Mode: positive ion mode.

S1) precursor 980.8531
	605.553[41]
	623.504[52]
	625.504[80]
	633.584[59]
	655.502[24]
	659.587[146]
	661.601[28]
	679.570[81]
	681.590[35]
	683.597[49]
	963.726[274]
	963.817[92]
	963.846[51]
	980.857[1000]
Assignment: Composition C63H114NO6+; not identified further. Class: Glycerolipids. Estimated probability 0.95. Observed at 654 s.
Peak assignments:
  m/z 623.504 C41H67O4+
  m/z 625.504 C40H67NO4+•
  m/z 659.587 C42H77NO4+•
  m/z 661.601 C42H79NO4+•
  m/z 679.570 C45H75O4+
  m/z 683.597 C45H79O4+
  m/z 980.857 precursor

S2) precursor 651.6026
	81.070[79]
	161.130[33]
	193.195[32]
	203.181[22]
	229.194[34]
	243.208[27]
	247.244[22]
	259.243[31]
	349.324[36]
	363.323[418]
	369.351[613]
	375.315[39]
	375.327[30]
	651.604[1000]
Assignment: A weak lead: CE 18:1, C45H78O2, [M+H]+. Estimated probability 0.59. Observed at 660 s.
Peak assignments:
  m/z 81.070 C6H9+
  m/z 193.195 C14H25+
  m/z 229.194 C17H25+
  m/z 259.243 C19H31+
  m/z 363.323 C24H43O2+
  m/z 369.351 C27H45+
  m/z 375.327 C25H43O2+
  m/z 651.604 precursor

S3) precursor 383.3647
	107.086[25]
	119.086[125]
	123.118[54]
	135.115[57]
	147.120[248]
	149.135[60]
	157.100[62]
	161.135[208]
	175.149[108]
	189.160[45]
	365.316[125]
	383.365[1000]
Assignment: Ion formula probably C28H47+. This scan alone may not settle the call. Observed at 654 s.

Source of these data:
Sample origin: Homo sapiens
Study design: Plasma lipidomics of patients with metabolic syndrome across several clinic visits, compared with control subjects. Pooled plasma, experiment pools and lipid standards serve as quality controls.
Sample: material: plasma; time: visit 1; clinical group: metabolic syndrome
Study: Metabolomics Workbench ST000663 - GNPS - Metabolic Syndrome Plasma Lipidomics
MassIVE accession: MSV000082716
